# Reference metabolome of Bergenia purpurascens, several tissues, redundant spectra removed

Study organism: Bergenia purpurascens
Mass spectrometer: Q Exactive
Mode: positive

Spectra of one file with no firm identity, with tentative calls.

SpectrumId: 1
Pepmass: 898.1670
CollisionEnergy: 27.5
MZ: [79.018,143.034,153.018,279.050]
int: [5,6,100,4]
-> Tentative composition C40H36NO23+. Estimated probability 0.74.
Chance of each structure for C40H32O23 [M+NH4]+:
- O=C(OCC1OC(c2c(O)cc(O)c(C(=O)c3ccc(O)c(O)c3)c2O)C(OC(=O)c2cc(O)c(O)c(O)c2)C(OC(=O)c2cc(O)c(O)c(O)c2)C1O)c1cc(O)c(O)c(O)c1 0.14
- none of these 0.86
Fragment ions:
- m/z 279.050 C13H11O7+
- m/z 153.018 C7H5O4+
- m/z 143.034 C6H7O4+
- m/z 79.018 C5H3O+

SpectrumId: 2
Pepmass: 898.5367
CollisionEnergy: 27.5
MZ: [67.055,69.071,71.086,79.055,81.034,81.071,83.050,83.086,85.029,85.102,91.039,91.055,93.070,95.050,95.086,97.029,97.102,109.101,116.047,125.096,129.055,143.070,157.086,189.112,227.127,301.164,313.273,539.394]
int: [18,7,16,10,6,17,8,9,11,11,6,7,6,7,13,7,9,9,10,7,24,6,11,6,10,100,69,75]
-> Ion C43H80NO18+, likely [M+NH4]+ of C43H76O18; structure open. Estimated probability 0.90.
Fragment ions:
- m/z 539.394 C31H55O7+
- m/z 313.273 C19H37O3+
- m/z 301.164 C15H25O6+
- m/z 227.127 C12H19O4+
- m/z 189.112 C9H17O4+
- m/z 157.086 C8H13O3+
- m/z 143.070 C7H11O3+
- m/z 129.055 C6H9O3+
- m/z 125.096 C8H13O+
- m/z 109.101 C8H13+
- m/z 97.102 C7H13+
- m/z 97.029 C5H5O2+
- m/z 95.086 C7H11+
- m/z 95.050 C6H7O+
- m/z 93.070 C7H9+
- m/z 91.055 C7H7+
- m/z 91.039 C3H7O3+
- m/z 85.102 C6H13+
- m/z 85.029 C4H5O2+
- m/z 83.086 C6H11+
- m/z 83.050 C5H7O+
- m/z 81.071 C6H9+
- m/z 81.034 C5H5O+
- m/z 79.055 C6H7+
- m/z 71.086 C5H11+
- m/z 69.071 C5H9+
- m/z 67.055 C5H7+

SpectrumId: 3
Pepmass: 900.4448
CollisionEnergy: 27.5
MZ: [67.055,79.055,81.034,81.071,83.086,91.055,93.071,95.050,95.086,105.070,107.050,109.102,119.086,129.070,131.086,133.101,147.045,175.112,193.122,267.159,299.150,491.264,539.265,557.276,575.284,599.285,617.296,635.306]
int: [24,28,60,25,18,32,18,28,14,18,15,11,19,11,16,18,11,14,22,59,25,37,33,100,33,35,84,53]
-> Small ions: 133.101 C10H13+, 131.086 C10H11+, 129.070 C10H9+, 119.086 C9H11+, 109.102 C8H13+, 107.050 C7H7O+, 105.070 C8H9+, 91.055 C7H7+. No formula scored well. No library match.

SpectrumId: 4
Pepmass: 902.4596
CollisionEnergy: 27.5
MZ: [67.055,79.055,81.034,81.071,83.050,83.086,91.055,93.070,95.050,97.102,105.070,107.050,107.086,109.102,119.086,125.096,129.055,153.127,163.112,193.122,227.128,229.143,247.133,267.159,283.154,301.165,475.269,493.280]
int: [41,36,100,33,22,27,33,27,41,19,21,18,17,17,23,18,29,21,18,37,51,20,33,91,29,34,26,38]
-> Small ions: 163.112 C11H15O+, 153.127 C10H17O+, 129.055 C6H9O3+, 125.096 C8H13O+, 119.086 C9H11+, 109.102 C8H13+, 107.086 C8H11+, 107.050 C7H7O+, 105.070 C8H9+, 97.102 C7H13+, 95.050 C6H7O+, 93.070 C7H9+, 91.055 C7H7+. No formula scored well. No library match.

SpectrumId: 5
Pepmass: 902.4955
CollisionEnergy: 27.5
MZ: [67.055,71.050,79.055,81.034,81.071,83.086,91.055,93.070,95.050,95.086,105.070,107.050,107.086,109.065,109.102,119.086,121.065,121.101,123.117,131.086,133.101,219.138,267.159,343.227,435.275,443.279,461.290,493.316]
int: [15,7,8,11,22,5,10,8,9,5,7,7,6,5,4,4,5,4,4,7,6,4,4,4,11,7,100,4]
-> Small ions: 133.101 C10H13+, 131.086 C10H11+, 121.065 C8H9O+, 109.065 C7H9O+, 107.086 C8H11+, 107.050 C7H7O+, 105.070 C8H9+, 95.050 C6H7O+, 93.070 C7H9+, 91.055 C7H7+. No formula scored well. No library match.

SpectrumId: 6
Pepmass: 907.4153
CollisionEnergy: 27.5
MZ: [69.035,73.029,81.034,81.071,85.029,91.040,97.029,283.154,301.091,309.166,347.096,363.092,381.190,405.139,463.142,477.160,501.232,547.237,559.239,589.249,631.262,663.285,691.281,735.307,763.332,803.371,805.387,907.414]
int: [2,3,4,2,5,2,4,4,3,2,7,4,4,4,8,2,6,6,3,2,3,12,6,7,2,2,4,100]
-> No formula scored well. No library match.

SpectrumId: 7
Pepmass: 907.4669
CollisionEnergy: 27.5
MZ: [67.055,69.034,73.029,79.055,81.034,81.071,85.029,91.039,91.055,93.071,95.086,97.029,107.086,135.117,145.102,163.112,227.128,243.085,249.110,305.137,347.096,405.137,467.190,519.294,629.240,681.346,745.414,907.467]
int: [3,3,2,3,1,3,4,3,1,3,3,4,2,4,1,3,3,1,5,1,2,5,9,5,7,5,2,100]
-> Ion C45H72NaO17+, likely [M+Na]+ of C45H72O17; structure open. Estimated probability 0.85.
Fragment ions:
- m/z 907.467 C45H72NaO17+ precursor
- m/z 745.414 C39H62NaO12+
- m/z 629.240 C27H42NaO15+
- m/z 467.190 C21H32NaO10+
- m/z 405.137 C15H26NaO11+
- m/z 347.096 C12H20NaO10+
- m/z 305.137 C17H21O5+
- m/z 249.110 C12H18NaO4+
- m/z 243.085 C11H15O6+
- m/z 227.128 C12H19O4+
- m/z 163.112 C11H15O+
- m/z 145.102 C11H13+
- m/z 135.117 C10H15+
- m/z 107.086 C8H11+
- m/z 97.029 C5H5O2+
- m/z 95.086 C7H11+
- m/z 93.071 C7H9+
- m/z 91.055 C7H7+
- m/z 91.039 C3H7O3+
- m/z 85.029 C4H5O2+
- m/z 81.071 C6H9+
- m/z 81.034 C5H5O+
- m/z 79.055 C6H7+
- m/z 73.029 C3H5O2+
- m/z 69.034 C4H5O+
- m/z 67.055 C5H7+

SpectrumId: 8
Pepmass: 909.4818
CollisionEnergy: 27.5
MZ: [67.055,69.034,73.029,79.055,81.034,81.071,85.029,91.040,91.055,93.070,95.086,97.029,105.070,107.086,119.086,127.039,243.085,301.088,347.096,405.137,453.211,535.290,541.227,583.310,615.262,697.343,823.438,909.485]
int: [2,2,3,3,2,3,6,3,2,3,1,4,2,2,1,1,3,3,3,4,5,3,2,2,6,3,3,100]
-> Ion C45H74NaO17+, likely [M+Na]+ of C45H74O17; structure open. Estimated probability 0.76.
Fragment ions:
- m/z 909.485 C45H74NaO17+ precursor
- m/z 615.262 C27H44NaO14+
- m/z 405.137 C15H26NaO11+
- m/z 347.096 C12H20NaO10+
- m/z 301.088 C11H18NaO8+
- m/z 243.085 C9H16NaO6+
- m/z 127.039 C6H7O3+
- m/z 119.086 C9H11+
- m/z 107.086 C8H11+
- m/z 105.070 C8H9+
- m/z 97.029 C5H5O2+
- m/z 95.086 C7H11+
- m/z 93.070 C7H9+
- m/z 91.055 C7H7+
- m/z 91.040 C3H7O3+
- m/z 85.029 C4H5O2+
- m/z 81.071 C6H9+
- m/z 81.034 C5H5O+
- m/z 79.055 C6H7+
- m/z 73.029 C3H5O2+
- m/z 69.034 C4H5O+
- m/z 67.055 C5H7+

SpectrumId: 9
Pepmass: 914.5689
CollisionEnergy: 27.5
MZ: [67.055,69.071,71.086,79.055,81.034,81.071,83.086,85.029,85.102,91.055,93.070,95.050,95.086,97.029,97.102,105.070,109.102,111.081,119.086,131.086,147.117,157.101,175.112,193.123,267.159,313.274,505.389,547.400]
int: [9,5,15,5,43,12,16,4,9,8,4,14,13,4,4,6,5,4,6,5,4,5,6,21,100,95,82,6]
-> Small ions: 157.101 C12H13+, 119.086 C9H11+, 109.102 C8H13+, 105.070 C8H9+, 95.086 C7H11+, 95.050 C6H7O+. No formula scored well. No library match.

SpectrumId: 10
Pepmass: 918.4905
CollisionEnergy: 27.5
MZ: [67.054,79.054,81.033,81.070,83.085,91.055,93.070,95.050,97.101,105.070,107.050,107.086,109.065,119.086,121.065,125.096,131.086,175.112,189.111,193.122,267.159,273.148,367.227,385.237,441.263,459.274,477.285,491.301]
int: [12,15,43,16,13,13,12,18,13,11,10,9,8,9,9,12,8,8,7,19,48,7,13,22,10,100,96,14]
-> Small ions: 131.086 C10H11+, 125.096 C8H13O+, 121.065 C8H9O+, 119.086 C9H11+, 109.065 C7H9O+, 107.086 C8H11+, 107.050 C7H7O+, 105.070 C8H9+, 97.101 C7H13+, 95.050 C6H7O+, 93.070 C7H9+, 91.055 C7H7+, 83.085 C6H11+, 81.070 C6H9+, 81.033 C5H5O+, 79.054 C6H7+, 67.054 C5H7+. No formula scored well. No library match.

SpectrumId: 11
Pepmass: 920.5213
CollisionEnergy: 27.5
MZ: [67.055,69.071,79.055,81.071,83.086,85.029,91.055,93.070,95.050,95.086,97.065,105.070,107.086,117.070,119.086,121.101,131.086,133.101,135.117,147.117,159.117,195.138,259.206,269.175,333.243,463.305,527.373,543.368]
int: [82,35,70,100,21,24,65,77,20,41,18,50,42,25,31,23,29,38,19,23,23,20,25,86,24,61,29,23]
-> Ion C45H78NO18+, likely [M+NH4]+ of C45H74O18; structure open. Estimated probability 0.86.
Fragment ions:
- m/z 543.368 C33H51O6+
- m/z 527.373 C33H51O5+
- m/z 463.305 C27H43O6+
- m/z 333.243 C21H33O3+
- m/z 269.175 C15H25O4+
- m/z 259.206 C18H27O+
- m/z 195.138 C12H19O2+
- m/z 159.117 C12H15+
- m/z 147.117 C11H15+
- m/z 135.117 C10H15+
- m/z 133.101 C10H13+
- m/z 131.086 C10H11+
- m/z 121.101 C9H13+
- m/z 119.086 C9H11+
- m/z 117.070 C9H9+
- m/z 107.086 C8H11+
- m/z 105.070 C8H9+
- m/z 97.065 C6H9O+
- m/z 95.086 C7H11+
- m/z 95.050 C6H7O+
- m/z 93.070 C7H9+
- m/z 91.055 C7H7+
- m/z 85.029 C4H5O2+
- m/z 83.086 C6H11+
- m/z 81.071 C6H9+
- m/z 79.055 C6H7+
- m/z 69.071 C5H9+
- m/z 67.055 C5H7+

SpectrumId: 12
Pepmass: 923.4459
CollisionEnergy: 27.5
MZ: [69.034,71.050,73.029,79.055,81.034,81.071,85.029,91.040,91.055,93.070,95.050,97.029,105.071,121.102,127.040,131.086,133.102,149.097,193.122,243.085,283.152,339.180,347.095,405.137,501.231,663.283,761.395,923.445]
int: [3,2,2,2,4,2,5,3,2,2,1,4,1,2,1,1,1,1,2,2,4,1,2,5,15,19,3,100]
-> Ion C41H72NaO21+, likely [M+Na]+ of C41H72O21; structure open. Estimated probability 0.81.
Fragment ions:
- m/z 923.445 C41H72NaO21+ precursor
- m/z 663.283 C28H48NaO16+
- m/z 501.231 C22H38NaO11+
- m/z 405.137 C15H26NaO11+
- m/z 347.095 C12H20NaO10+
- m/z 339.180 C18H27O6+
- m/z 283.152 C13H24NaO5+
- m/z 243.085 C11H15O6+
- m/z 193.122 C12H17O2+
- m/z 149.097 C10H13O+
- m/z 133.102 C10H13+
- m/z 131.086 C10H11+
- m/z 127.040 C6H7O3+
- m/z 121.102 C9H13+
- m/z 105.071 C8H9+
- m/z 97.029 C5H5O2+
- m/z 95.050 C6H7O+
- m/z 93.070 C7H9+
- m/z 91.055 C7H7+
- m/z 91.040 C3H7O3+
- m/z 85.029 C4H5O2+
- m/z 81.071 C6H9+
- m/z 81.034 C5H5O+
- m/z 79.055 C6H7+
- m/z 73.029 C3H5O2+
- m/z 71.050 C4H7O+
- m/z 69.034 C4H5O+

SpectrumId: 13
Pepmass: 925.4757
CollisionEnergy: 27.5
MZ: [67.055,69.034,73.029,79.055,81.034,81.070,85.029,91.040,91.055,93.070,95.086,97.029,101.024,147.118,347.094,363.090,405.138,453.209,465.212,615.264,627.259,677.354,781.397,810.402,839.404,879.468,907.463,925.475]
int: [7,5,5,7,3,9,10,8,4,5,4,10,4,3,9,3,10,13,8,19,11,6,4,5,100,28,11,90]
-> Tentative composition C45H74NaO18+. Estimated probability 0.82.
Fragment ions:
- m/z 925.475 C45H74NaO18+ precursor
- m/z 907.463 C45H72NaO17+ (H2O lost)
- m/z 879.468 C44H72NaO16+ (CH2O2 lost)
- m/z 677.354 C36H53O12+
- m/z 465.212 C24H33O9+
- m/z 453.209 C21H34NaO9+
- m/z 347.094 C12H20NaO10+
- m/z 97.029 C5H5O2+
- m/z 95.086 C7H11+
- m/z 93.070 C7H9+
- m/z 91.055 C7H7+
- m/z 91.040 C3H7O3+
- m/z 85.029 C4H5O2+
- m/z 81.070 C6H9+
- m/z 79.055 C6H7+
- m/z 73.029 C3H5O2+
- m/z 69.034 C4H5O+
- m/z 67.055 C5H7+

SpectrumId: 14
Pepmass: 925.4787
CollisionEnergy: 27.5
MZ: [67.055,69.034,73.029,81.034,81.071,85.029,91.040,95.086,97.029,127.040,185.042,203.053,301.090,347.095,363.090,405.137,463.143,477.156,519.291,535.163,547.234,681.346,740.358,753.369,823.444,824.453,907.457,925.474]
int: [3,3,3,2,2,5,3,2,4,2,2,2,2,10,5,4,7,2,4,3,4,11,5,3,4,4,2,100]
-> [M+Na]+ of C45H74O18; a weak lead is Yuccoside C, CC1CCC2(OC1)OC1CC3C4CCC5CC(OC6OC(CO)C(OC7OC(CO)C(O)C(O)C7OC7OC(CO)C(O)C(O)C7O)C(O)C6O)CCC5(C)C4CCC3(C)C1C2C or something close to it. Estimated probability 0.51.
Fragment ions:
- m/z 925.474 C45H74NaO18+ precursor
- m/z 823.444 C41H68NaO15+
- m/z 740.358 C35H57NaO15+•
- m/z 535.163 C20H32NaO15+
- m/z 477.156 C27H25O8+
- m/z 463.143 C17H28NaO13+
- m/z 405.137 C15H26NaO11+
- m/z 363.090 C12H20NaO11+
- m/z 347.095 C12H20NaO10+
- m/z 301.090 C11H18NaO8+
- m/z 203.053 C6H12NaO6+
- m/z 185.042 C6H10NaO5+
- m/z 127.040 C6H7O3+
- m/z 97.029 C5H5O2+
- m/z 95.086 C7H11+
- m/z 91.040 C3H7O3+
- m/z 85.029 C4H5O2+
- m/z 81.071 C6H9+
- m/z 81.034 C5H5O+
- m/z 73.029 C3H5O2+
- m/z 69.034 C4H5O+
- m/z 67.055 C5H7+

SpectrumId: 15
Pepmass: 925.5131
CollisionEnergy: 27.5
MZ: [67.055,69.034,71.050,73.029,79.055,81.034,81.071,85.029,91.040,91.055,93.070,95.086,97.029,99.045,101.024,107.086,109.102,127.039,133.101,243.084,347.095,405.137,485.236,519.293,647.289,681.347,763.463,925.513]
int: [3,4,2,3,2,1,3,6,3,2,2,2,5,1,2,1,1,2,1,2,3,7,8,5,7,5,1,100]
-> Tentative composition C46H78NaO17+. Estimated probability 0.56.
Fragment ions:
- m/z 925.513 C46H78NaO17+ precursor
- m/z 519.293 C27H44NaO8+
- m/z 485.236 C22H38NaO10+
- m/z 405.137 C15H26NaO11+
- m/z 347.095 C12H20NaO10+
- m/z 243.084 C9H16NaO6+
- m/z 133.101 C10H13+
- m/z 127.039 C6H7O3+
- m/z 109.102 C8H13+
- m/z 107.086 C8H11+
- m/z 101.024 C4H5O3+
- m/z 99.045 C5H7O2+
- m/z 97.029 C5H5O2+
- m/z 95.086 C7H11+
- m/z 93.070 C7H9+
- m/z 91.055 C7H7+
- m/z 91.040 C3H7O3+
- m/z 85.029 C4H5O2+
- m/z 81.071 C6H9+
- m/z 81.034 C5H5O+
- m/z 79.055 C6H7+
- m/z 73.029 C3H5O2+
- m/z 71.050 C4H7O+
- m/z 69.034 C4H5O+
- m/z 67.055 C5H7+

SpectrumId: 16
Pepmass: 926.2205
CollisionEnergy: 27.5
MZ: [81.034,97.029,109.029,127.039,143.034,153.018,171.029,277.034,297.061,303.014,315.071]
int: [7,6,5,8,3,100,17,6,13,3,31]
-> Small ions: 171.029 C7H7O5+, 127.039 C6H7O3+, 109.029 C6H5O2+, 97.029 C5H5O2+. No formula scored well. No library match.

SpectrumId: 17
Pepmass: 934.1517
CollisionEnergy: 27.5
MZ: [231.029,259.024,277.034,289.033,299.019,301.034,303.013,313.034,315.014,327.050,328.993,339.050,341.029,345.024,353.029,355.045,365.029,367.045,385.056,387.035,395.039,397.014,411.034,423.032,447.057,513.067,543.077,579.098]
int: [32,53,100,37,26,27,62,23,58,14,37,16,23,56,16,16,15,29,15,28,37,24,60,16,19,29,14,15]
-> Ion C39H36NO26+, likely [M+NH4]+ of C39H32O26; structure open. Class: Tannins. Estimated probability 0.90.
Fragment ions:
- m/z 579.098 C25H23O16+
- m/z 543.077 C25H19O14+
- m/z 513.067 C24H17O13+
- m/z 447.057 C20H15O12+
- m/z 411.034 C20H11O10+
- m/z 395.039 C20H11O9+
- m/z 387.035 C18H11O10+
- m/z 385.056 C19H13O9+
- m/z 367.045 C19H11O8+
- m/z 355.045 C18H11O8+
- m/z 345.024 C16H9O9+
- m/z 341.029 C17H9O8+
- m/z 339.050 C18H11O7+
- m/z 327.050 C17H11O7+
- m/z 313.034 C16H9O7+
- m/z 301.034 C15H9O7+
- m/z 277.034 C13H9O7+
- m/z 259.024 C13H7O6+
- m/z 231.029 C12H7O5+

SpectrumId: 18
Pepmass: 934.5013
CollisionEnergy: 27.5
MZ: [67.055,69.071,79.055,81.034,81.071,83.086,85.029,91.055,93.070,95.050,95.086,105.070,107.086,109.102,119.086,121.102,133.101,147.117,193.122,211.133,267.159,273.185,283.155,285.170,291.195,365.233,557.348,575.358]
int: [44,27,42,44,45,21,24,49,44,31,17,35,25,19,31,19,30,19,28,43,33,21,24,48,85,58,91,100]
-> Ion C45H76NO19+, likely [M+NH4]+ of C45H72O19; structure open. Estimated probability 0.81.
Fragment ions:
- m/z 575.358 C33H51O8+
- m/z 557.348 C33H49O7+
- m/z 365.233 C21H33O5+
- m/z 291.195 C18H27O3+
- m/z 285.170 C15H25O5+
- m/z 283.155 C15H23O5+
- m/z 273.185 C18H25O2+
- m/z 267.159 C15H23O4+
- m/z 211.133 C12H19O3+
- m/z 193.122 C12H17O2+
- m/z 147.117 C11H15+
- m/z 133.101 C10H13+
- m/z 121.102 C9H13+
- m/z 119.086 C9H11+
- m/z 109.102 C8H13+
- m/z 107.086 C8H11+
- m/z 105.070 C8H9+
- m/z 95.086 C7H11+
- m/z 95.050 C6H7O+
- m/z 93.070 C7H9+
- m/z 91.055 C7H7+
- m/z 85.029 C4H5O2+
- m/z 83.086 C6H11+
- m/z 81.071 C6H9+
- m/z 81.034 C5H5O+
- m/z 79.055 C6H7+
- m/z 69.071 C5H9+
- m/z 67.055 C5H7+

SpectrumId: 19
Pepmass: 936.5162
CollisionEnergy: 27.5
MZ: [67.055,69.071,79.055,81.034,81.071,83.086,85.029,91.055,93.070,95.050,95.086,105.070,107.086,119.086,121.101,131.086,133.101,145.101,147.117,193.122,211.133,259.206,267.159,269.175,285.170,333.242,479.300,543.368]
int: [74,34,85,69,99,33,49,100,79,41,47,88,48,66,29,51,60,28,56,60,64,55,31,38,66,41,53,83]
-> Tentative composition C45H78NO19+. Estimated probability 0.63.
Fragment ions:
- m/z 543.368 C33H51O6+
- m/z 479.300 C27H43O7+
- m/z 333.242 C21H33O3+
- m/z 285.170 C15H25O5+
- m/z 269.175 C15H25O4+
- m/z 267.159 C15H23O4+
- m/z 259.206 C18H27O+
- m/z 211.133 C12H19O3+
- m/z 193.122 C12H17O2+
- m/z 147.117 C11H15+
- m/z 145.101 C11H13+
- m/z 133.101 C10H13+
- m/z 131.086 C10H11+
- m/z 121.101 C9H13+
- m/z 119.086 C9H11+
- m/z 107.086 C8H11+
- m/z 105.070 C8H9+
- m/z 95.086 C7H11+
- m/z 95.050 C6H7O+
- m/z 93.070 C7H9+
- m/z 91.055 C7H7+
- m/z 85.029 C4H5O2+
- m/z 83.086 C6H11+
- m/z 81.071 C6H9+
- m/z 81.034 C5H5O+
- m/z 79.055 C6H7+
- m/z 69.071 C5H9+
- m/z 67.055 C5H7+
